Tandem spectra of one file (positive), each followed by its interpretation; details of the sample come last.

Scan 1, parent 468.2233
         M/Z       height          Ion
    327.1596           39 C20H23O4+ (C3H11NO5 lost)
    355.1546           48 C21H23O5+ (C2H11NO4 lost)
    369.1702           40 C22H25O5+ (CH9NO4 lost)
    373.1656           58 C21H25O6+ (C2H9NO3 lost)
    387.1808           56 C22H27O6+ (CH7NO3 lost)
    401.1627           56
    415.1738           65
    419.1783           41
    433.1888          100
    451.2039           51
Identity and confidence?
The ion is C23H34NO9+. Retention time: 6.5 min.

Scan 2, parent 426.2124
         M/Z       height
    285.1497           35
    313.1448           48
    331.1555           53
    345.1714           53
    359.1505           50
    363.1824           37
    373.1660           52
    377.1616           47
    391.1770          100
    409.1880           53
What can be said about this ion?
Likely formula C21H28O8 ([M+NH4]+, ion C21H32NO8+). Retention time: 6.5 min.

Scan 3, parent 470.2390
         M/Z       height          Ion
    123.0805           27    C8H11O+
    151.0755          100   C9H11O2+
    183.1016           35  C10H15O3+
    215.1281           44  C11H19O4+
    375.1435           24 C20H23O7+ (C3H13NO2 lost)
    403.1381           21
    417.1958           27
    421.1438           24
    435.1534           31
    435.2161           22
Annotation?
Likely formula C23H32O9 ([M+NH4]+, ion C23H36NO9+). This scan alone may not settle the call. Retention time: 6.5 min.

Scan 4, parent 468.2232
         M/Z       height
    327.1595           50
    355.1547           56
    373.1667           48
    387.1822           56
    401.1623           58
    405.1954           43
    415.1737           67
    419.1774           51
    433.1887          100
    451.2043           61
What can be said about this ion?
Likely formula C23H30O9 ([M+NH4]+, ion C23H34NO9+). Retention time: 6.6 min.

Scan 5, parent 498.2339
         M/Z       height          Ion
    339.1593           49 C21H23O4+ (C3H13NO6 lost)
    343.1552           48
    385.1658           69 C22H25O6+ (C2H11NO4 lost)
    403.1801           68
    413.1592           47 C23H25O7+ (CH11NO3 lost)
    417.1939           56
    431.1743           82
    445.1826           78
    449.1866           48
    463.2007          100
Annotation?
The ion is C24H36NO10+. Retention time: 6.6 min.

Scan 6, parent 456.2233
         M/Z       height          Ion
    315.1595           44 C19H23O4+ (C3H11NO5 lost)
    329.1389           46 C19H21O5+ (C3H13NO4 lost)
    343.1545           59 C20H23O5+ (C2H11NO4 lost)
    361.1272           44
    361.1653           67 C20H25O6+ (C2H9NO3 lost)
    375.1810           53 C21H27O6+ (CH7NO3 lost)
    389.1603           76 C21H25O7+ (CH9NO2 lost)
    403.1748           59 C22H27O7+ (2 H2O + NH3 lost)
    407.1710           68 C21H27O8+ (CH7NO lost)
    421.1908          100
What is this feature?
Likely formula C22H30O9 ([M+NH4]+, ion C22H34NO9+). Retention time: 6.6 min.

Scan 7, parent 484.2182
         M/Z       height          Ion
    311.1276           41
    343.1542           42 C20H23O5+ (C3H11NO5 lost)
    371.1489           58 C21H23O6+ (C2H11NO4 lost)
    389.1595           57 C21H25O7+ (C2H9NO3 lost)
    403.1734           43
    417.1518           62
    431.1606           52
    435.1632           60
    449.1779          100
    467.1933           39
Annotation?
Likely formula C23H30O10 ([M+NH4]+, ion C23H34NO10+). Retention time: 6.6 min.

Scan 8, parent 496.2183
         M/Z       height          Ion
    355.1544           51 C21H23O5+ (C3H11NO5 lost)
    383.1485           62 C22H23O6+ (C2H11NO4 lost)
    401.1571           63
    415.1714           59
    429.1465           49
    433.1848           51
    443.1667           49
    447.1602           60
    461.1710          100
    479.1858           58
Annotation?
Likely formula C24H30O10 ([M+NH4]+, ion C24H34NO10+). Retention time: 6.6 min.

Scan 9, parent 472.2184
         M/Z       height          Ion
    299.1280           56
    317.1387           50
    345.1332           47 C19H21O6+ (C3H13NO4 lost)
    359.1491           68 C20H23O6+ (C2H11NO4 lost)
    377.1601           77 C20H25O7+ (C2H9NO3 lost)
    387.1397           45
    405.1540           82 C21H25O8+ (CH9NO2 lost)
    419.1644           50
    423.1666           72 C21H27O9+ (CH7NO lost)
    437.1794          100
Identity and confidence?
Likely formula C22H30O10 ([M+NH4]+, ion C22H34NO10+). Retention time: 6.6 min.

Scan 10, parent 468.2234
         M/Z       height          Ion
    327.1594           41 C20H23O4+ (C3H11NO5 lost)
    355.1545           67 C21H23O5+ (C2H11NO4 lost)
    373.1656           64 C21H25O6+ (C2H9NO3 lost)
    387.1818           66 C22H27O6+ (CH7NO3 lost)
    401.1616           52
    405.1946           47
    415.1700           62
    419.1762           56
    433.1875          100 C23H29O8+ (H2O + NH3 lost)
    451.2044           59
What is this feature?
Likely formula C23H30O9 ([M+NH4]+, ion C23H34NO9+). This scan alone may not settle the call. Retention time: 6.7 min.

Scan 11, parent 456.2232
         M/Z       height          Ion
    155.1068           87   C9H15O2+
    329.1386           50 C19H21O5+ (C3H13NO4 lost)
    343.1544           64 C20H23O5+ (C2H11NO4 lost)
    361.1274           55
    361.1653           75 C20H25O6+ (C2H9NO3 lost)
    375.1806           56 C21H27O6+ (CH7NO3 lost)
    389.1602           68 C21H25O7+ (CH9NO2 lost)
    403.1737           68
    407.1711           55 C21H27O8+ (CH7NO lost)
    421.1899          100
Best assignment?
Likely formula C22H30O9 ([M+NH4]+, ion C22H34NO9+). Retention time: 6.7 min.

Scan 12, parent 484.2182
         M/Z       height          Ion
    311.1276           57
    329.1388           51
    357.1332           51 C20H21O6+ (C3H13NO4 lost)
    371.1491           59 C21H23O6+ (C2H11NO4 lost)
    389.1586           71
    403.1752           64 C22H27O7+ (CH7NO3 lost)
    417.1496           75
    431.1600           58
    435.1632           83
    449.1764          100
Annotation?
Likely formula C23H30O10 ([M+NH4]+, ion C23H34NO10+). Retention time: 6.7 min.

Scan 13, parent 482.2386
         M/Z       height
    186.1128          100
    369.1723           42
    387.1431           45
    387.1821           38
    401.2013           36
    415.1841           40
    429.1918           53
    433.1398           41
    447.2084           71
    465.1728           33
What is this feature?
The ion is C24H36NO9+. Retention time: 6.7 min.

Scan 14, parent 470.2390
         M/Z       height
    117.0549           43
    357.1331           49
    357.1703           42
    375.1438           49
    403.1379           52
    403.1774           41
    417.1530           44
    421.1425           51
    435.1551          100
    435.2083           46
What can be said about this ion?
The ion is C23H36NO9+. Retention time: 6.8 min.

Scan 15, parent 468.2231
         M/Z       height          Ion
    327.1596           45 C20H23O4+ (C3H11NO5 lost)
    355.1544           56 C21H23O5+ (C2H11NO4 lost)
    373.1653           59 C21H25O6+ (C2H9NO3 lost)
    387.1818           52 C22H27O6+ (CH7NO3 lost)
    401.1607           51 C22H25O7+ (CH9NO2 lost)
    405.1947           50
    415.1714           60
    419.1756           48
    433.1861          100 C23H29O8+ (H2O + NH3 lost)
    451.2027           46
What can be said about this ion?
Likely formula C23H30O9 ([M+NH4]+, ion C23H34NO9+). This scan alone may not settle the call. Retention time: 6.8 min.

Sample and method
Source given for the study: Ocean Environmental Samples
MS platform: Q Exactive
Run details: method: Q Exactive
Title: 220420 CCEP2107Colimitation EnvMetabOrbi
Keywords: Ocean
MassIVE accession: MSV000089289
